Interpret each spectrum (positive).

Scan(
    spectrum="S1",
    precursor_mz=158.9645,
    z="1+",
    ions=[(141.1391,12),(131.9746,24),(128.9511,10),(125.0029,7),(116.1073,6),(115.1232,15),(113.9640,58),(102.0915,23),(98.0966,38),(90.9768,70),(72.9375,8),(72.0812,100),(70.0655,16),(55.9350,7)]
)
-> Likely inorganic or metal-containing ion. This scan alone may not settle the call. RT = 274 s

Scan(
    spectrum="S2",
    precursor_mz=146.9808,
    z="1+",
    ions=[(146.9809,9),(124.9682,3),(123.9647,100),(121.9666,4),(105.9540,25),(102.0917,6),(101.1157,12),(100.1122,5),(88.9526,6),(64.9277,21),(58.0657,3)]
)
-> Likely inorganic or metal-containing ion. RT = 272 s

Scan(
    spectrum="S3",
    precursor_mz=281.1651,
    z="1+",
    ions=[(281.1652,100,"C18H21N2O+ precursor"),(240.1222,7),(239.1184,42,"C15H15N2O+ loss of C3H6"),(238.1102,25,"C15H14N2O+•"),(234.9612,7),(226.1056,13),(225.1026,69,"C14H13N2O+ loss of C4H8"),(224.0945,7),(216.9511,10),(189.1151,9,"C12H15NO+•"),(188.1076,11,"C12H14NO+ loss of C6H7N"),(147.0681,9,"C9H9NO+•"),(146.0603,17,"C9H8NO+"),(82.9451,20)]
)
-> Best ion formula, uncertain: C18H21N2O+. RT = 268 s

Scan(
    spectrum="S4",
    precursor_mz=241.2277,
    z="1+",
    ions=[(241.2275,100,"C14H29N2O+ precursor"),(226.0813,17),(199.2256,13),(198.2221,39,"C13H28N+ loss of HNCO"),(106.9507,14),(100.1122,24,"C6H14N+"),(97.1014,16,"C7H13+"),(83.0858,22,"C6H11+"),(73.0400,70,"C2H5N2O+"),(71.0860,6,"C5H11+"),(69.0703,17,"C5H9+"),(61.0401,12),(57.0704,15,"C4H9+"),(55.0548,7,"C4H7+")]
)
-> Ion C14H29N2O+, likely [M+H]+ of C14H28N2O; structure open. RT = 273 s.
Chance of each structure for C14H28N2O [M+H]+: 8% 5,5-dipentyl-1,3-diazinan-2-one, CCCCCC1(CCCCC)CNC(=O)NC1 | 8% 4-undecylimidazolidin-2-one, CCCCCCCCCCCC1CNC(=O)N1 | 84% none of these

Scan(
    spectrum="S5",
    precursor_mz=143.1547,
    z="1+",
    ions=[(143.1548,14,"C8H19N2+ precursor"),(121.9665,39),(115.1189,6),(114.1155,85),(103.9559,8),(102.9705,6),(101.1156,6),(100.1123,100,"C6H14N+ loss of C2H5N"),(88.0234,5),(86.0966,5,"C5H12N+ loss of C3H7N"),(85.0762,8,"C4H9N2+ loss of C4H10"),(84.9599,54),(79.0181,12),(72.0811,34,"C4H10N+ loss of C4H9N")]
)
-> Ion C8H19N2+, likely [M+H]+ of C8H18N2; structure open. RT = 276 s

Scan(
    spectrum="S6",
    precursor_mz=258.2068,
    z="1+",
    ions=[(241.2278,34),(227.1840,14),(226.1804,100,"C13H24NO2+ loss of CH4O"),(223.1698,25,"C14H23O2+ loss of H2O + NH3"),(180.1750,23,"C12H22N+ loss of C2H6O3"),(163.1483,17,"C12H19+ loss of C2H9NO3"),(107.0859,21,"C8H11+"),(95.0856,23,"C7H11+"),(93.0701,15,"C7H9+"),(90.0914,25,"C4H12NO+"),(81.0701,24,"C6H9+"),(80.9480,13),(73.0401,15),(69.0703,18,"C5H9+")]
)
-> Ion C14H28NO3+, likely [M+H]+ of C14H27NO3; structure open. RT = 270 s

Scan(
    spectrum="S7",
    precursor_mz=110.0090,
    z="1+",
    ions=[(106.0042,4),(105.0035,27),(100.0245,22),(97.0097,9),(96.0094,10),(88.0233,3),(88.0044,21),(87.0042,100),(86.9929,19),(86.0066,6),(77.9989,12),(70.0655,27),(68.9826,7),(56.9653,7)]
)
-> Probably not a sample metabolite as such: magnesium adduct ion, MgC3H4NO2+. RT = 276 s

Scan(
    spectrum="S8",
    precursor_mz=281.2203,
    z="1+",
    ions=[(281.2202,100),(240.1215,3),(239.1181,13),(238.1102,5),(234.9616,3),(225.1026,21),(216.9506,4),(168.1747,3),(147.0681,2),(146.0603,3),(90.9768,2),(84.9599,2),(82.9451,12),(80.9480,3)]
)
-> Ion formula C14H30N2NaO2+; adduct and structure open. This ion alone may not settle the call. RT = 269 s

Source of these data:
Acquired on: Q Exactive
Run type: blank
Project: U19 T1000 Serum Untargeted Metabolomics
